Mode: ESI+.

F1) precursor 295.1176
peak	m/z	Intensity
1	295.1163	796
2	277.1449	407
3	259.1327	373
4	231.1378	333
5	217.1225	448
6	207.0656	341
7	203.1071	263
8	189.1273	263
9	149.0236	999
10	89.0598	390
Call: C15H19O6+; most likely C15H18O6 as [M+H]+. No structure assigned. (p = 0.85). RT 5.1 min.
Fragment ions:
  89.0598: C4H9O2+
  149.0236: C8H5O3+
  189.1273: C13H17O+
  203.1071: C13H15O2+
  207.0656: C11H11O4+
  217.1225: C14H17O2+
  295.1163: precursor

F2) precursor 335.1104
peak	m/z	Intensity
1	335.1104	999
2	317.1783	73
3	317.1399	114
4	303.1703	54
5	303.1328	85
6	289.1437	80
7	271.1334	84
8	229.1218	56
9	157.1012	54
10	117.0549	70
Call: C15H20NaO7+; most likely C15H20O7 as [M+Na]+. No structure assigned. (p = 0.75). RT 5.1 min.
Fragment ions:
  117.0549: C5H9O3+
  157.1012: C12H13+
  335.1104: precursor

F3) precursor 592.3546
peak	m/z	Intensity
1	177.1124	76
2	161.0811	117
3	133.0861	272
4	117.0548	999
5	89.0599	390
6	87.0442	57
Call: Likely COC(=O)COCCOCCOCCOCCOCCOCCOCCOCCOCCOCCOCCO (C25H50O14, [M+NH4]+). (p = 0.74). RT 5.1 min.
Fragment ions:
  87.0442: C4H7O2+
  89.0599: C4H9O2+ (*CCOCCO)
  117.0548: C5H9O3+
  133.0861: C6H13O3+ (*CCOCCOCCO)
  161.0811: C7H13O4+
  177.1124: C8H17O4+ (*CCOCCOCCOCCO)
Structure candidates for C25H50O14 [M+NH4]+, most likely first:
  0.74 COC(=O)COCCOCCOCCOCCOCCOCCOCCOCCOCCOCCOCCO
  0.26 none of these

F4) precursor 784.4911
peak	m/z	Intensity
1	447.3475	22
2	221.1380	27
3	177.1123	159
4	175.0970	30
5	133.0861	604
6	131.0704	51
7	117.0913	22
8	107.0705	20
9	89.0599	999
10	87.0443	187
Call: Likely HO-PEG17-OH, OCCOCCOCCOCCOCCOCCOCCOCCOCCOCCOCCOCCOCCOCCOCCOCCOCCO (C34H70O18, [M+NH4]+). (p = 0.87). RT 5.1 min.
Fragment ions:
  87.0443: C4H7O2+
  89.0599: C4H9O2+ (*CCOCCO)
  131.0704: C6H11O3+
  133.0861: C6H13O3+ (*CCOCCOCCO)
  177.1123: C8H17O4+ (*CCOCCOCCOCCO)
Structure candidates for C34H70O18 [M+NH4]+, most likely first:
  0.87 HO-PEG17-OH, OCCOCCOCCOCCOCCOCCOCCOCCOCCOCCOCCOCCOCCOCCOCCOCCOCCO
  0.13 none of these

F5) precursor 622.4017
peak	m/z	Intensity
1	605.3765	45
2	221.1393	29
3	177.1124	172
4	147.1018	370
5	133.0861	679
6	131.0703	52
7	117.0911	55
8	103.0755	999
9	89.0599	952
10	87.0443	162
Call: Tentatively COCCOCCOCCOCCOCCOCCOCCOCCOCCOCCOCCOCCOCCO (C27H56O14, [M+NH4]+). Class: Organooxygen compounds. (p = 0.65). RT 5.1 min.
Fragment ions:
  87.0443: C4H7O2+
  89.0599: C4H9O2+
  103.0755: C5H11O2+
  117.0911: C6H13O2+
  131.0703: C6H11O3+
  133.0861: C6H13O3+
  147.1018: C7H15O3+
  177.1124: C8H17O4+
  605.3765: C27H57O14+
Structure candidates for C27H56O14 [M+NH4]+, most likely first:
  0.65 COCCOCCOCCOCCOCCOCCOCCOCCOCCOCCOCCOCCOCCO
  0.35 none of these

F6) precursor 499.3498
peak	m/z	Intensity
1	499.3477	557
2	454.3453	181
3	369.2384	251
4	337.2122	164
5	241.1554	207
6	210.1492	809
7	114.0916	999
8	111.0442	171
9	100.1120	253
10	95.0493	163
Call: C25H47N4O6+; most likely C25H46N4O6 as [M+H]+. No structure assigned. A better scan would help confirm this. (p = 0.82). RT 5.1 min.
Fragment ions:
  95.0493: C6H7O+
  100.1120: C6H14N+
  111.0442: C6H7O2+
  114.0916: C6H12NO+
  210.1492: C12H20NO2+
  241.1554: C12H21N2O3+
  337.2122: C18H29N2O4+
  369.2384: C19H33N2O5+
  499.3477: precursor
Structure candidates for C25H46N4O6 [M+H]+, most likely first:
  0.10 COC(=O)CCCCCNC(=O)CCCCC(=O)NCCCCCCNC(=O)CCCCC(N)=O (in silico)
  0.90 none of these

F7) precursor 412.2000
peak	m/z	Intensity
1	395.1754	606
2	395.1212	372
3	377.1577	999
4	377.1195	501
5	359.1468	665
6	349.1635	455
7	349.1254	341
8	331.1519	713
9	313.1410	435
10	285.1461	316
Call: Unknown. RT 5.2 min.

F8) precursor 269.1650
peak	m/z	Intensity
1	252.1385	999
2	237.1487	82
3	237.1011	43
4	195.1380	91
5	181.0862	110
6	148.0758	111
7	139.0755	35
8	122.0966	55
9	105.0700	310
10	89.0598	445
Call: C17H21N2O+; most likely C17H20N2O as [M+H]+. No structure assigned. A better scan would help confirm this. (p = 0.83). RT 5.2 min.
Fragment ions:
  105.0700: C8H9+
  122.0966: C8H12N+
  148.0758: C9H10NO+
  252.1385: C17H18NO+
Structure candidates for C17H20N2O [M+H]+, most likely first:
  0.29 2-(2-aminoethyl)-N-(2-phenylethyl)benzamide, NCCc1ccccc1C(=O)NCCc1ccccc1
  0.03 2-[2-(aminomethyl)phenyl]-N-(2-phenylethyl)acetamide, NCc1ccccc1CC(=O)NCCc1ccccc1
  0.68 none of these

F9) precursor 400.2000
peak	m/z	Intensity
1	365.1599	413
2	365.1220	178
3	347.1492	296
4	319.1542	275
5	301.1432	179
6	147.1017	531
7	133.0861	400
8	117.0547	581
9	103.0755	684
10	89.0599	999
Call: Tentative formulas, best first: C19H31ClN3O4+ (66% of fragment height). Fragments with one fitting formula: 147.1017 C7H15O3+, 133.0861 C6H13O3+, 117.0547 C5H9O3+, 103.0755 C5H11O2+, 89.0599 C4H9O2+. Commonly read as 133.0861 (polyethylene glycol unit), 89.0599 (polyethylene glycol unit), though other structures fit. RT 5.2 min.

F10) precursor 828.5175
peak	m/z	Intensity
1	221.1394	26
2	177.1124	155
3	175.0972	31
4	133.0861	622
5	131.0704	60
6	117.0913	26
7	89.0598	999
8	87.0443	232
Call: Likely OCCOCCOCCOCCOCCOCCOCCOCCOCCOCCOCCOCCOCCOCCOCCOCCOCCOCCO (C36H74O19, [M+NH4]+). (p = 0.70). RT 5.2 min.
Fragment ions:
  87.0443: C4H7O2+
  89.0598: C4H9O2+ (*CCOCCO)
  131.0704: C6H11O3+
  133.0861: C6H13O3+ (*CCOCCOCCO)
  177.1124: C8H17O4+ (*CCOCCOCCOCCO)
Structure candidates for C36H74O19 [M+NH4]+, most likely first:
  0.70 OCCOCCOCCOCCOCCOCCOCCOCCOCCOCCOCCOCCOCCOCCOCCOCCOCCOCCO
  0.30 none of these

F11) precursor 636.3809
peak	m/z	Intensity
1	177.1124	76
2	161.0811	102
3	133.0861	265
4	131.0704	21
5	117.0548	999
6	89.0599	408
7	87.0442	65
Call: Likely COC(=O)COCCOCCOCCOCCOCCOCCOCCOCCOCCOCCOCCOCCO (C27H54O15, [M+NH4]+). Class: Carboxylic acids and derivatives. (p = 0.74). RT 5.2 min.
Fragment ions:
  87.0442: C4H7O2+
  89.0599: C4H9O2+ (*CCOCCO)
  117.0548: C5H9O3+
  133.0861: C6H13O3+ (*CCOCCOCCO)
  161.0811: C7H13O4+
  177.1124: C8H17O4+ (*CCOCCOCCOCCO)
Structure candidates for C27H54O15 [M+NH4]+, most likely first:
  0.74 COC(=O)COCCOCCOCCOCCOCCOCCOCCOCCOCCOCCOCCOCCO
  0.06 O=C(O)CCOCCOCCOCCOCCOCCOCCOCCOCCOCCOCCOCCOCCO
  0.20 none of these

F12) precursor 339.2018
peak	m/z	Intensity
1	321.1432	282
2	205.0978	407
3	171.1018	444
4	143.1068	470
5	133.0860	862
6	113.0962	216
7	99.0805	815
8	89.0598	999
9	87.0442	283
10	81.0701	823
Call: C15H31O8+; most likely C15H30O8 as [M+H]+. No structure assigned. (p = 0.84). RT 5.2 min.
Fragment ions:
  81.0701: C6H9+
  87.0442: C4H7O2+
  89.0598: C4H9O2+
  99.0805: C6H11O+
  113.0962: C7H13O+
  133.0860: C6H13O3+
  143.1068: C8H15O2+
  171.1018: C9H15O3+

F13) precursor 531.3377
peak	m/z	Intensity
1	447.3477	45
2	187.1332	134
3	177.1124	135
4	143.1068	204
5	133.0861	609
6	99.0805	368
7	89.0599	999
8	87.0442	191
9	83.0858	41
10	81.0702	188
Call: C24H51O12+; most likely C24H50O12 as [M+H]+. No structure assigned. Class: Organooxygen compounds. (p = 0.79). RT 5.2 min.
Fragment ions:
  81.0702: C6H9+
  83.0858: C6H11+
  87.0442: C4H7O2+
  89.0599: C4H9O2+
  99.0805: C6H11O+
  133.0861: C6H13O3+
  143.1068: C8H15O2+
  177.1124: C8H17O4+
  187.1332: C10H19O3+
Structure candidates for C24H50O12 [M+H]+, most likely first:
  0.12 CCC(COCCOCCOCCO)(COCCOCCOCCO)COCCOCCOCCO
  0.05 OCCOCCOCCOCCOCCOCCCCC(O)COCCOCCOCCOCCO (in silico)
  0.83 none of these

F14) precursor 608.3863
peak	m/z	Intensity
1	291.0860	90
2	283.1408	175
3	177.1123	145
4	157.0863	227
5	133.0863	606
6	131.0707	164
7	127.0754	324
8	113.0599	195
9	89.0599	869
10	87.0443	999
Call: Likely HO-PEG13-OH, OCCOCCOCCOCCOCCOCCOCCOCCOCCOCCOCCOCCOCCO (C26H54O14, [M+NH4]+). Class: Organooxygen compounds. (p = 0.74). RT 5.3 min.
Fragment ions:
  87.0443: C4H7O2+
  89.0599: C4H9O2+ (*CCOCCO)
  113.0599: C6H9O2+
  127.0754: C7H11O2+
  131.0707: C6H11O3+
  133.0863: C6H13O3+ (*CCOCCOCCO)
  157.0863: C8H13O3+
  177.1123: C8H17O4+ (*CCOCCOCCOCCO)
  283.1408: C14H21NO5+•
  291.0860: C15H15O6+
Structure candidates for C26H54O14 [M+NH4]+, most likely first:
  0.74 HO-PEG13-OH, OCCOCCOCCOCCOCCOCCOCCOCCOCCOCCOCCOCCOCCO
  0.26 none of these

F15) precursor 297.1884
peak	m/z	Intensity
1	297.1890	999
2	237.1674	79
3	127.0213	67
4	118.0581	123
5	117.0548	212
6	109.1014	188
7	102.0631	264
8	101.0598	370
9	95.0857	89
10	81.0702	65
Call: Precursor loses C2H4O2 to 237.1674. Fragments with one fitting formula: 109.1014 C8H13+, 101.0598 C5H9O2+, 95.0857 C7H11+, 81.0702 C6H9+. RT 5.3 min.

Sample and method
Source given for the study: environmental samples
MS platform: Q Exactive
Run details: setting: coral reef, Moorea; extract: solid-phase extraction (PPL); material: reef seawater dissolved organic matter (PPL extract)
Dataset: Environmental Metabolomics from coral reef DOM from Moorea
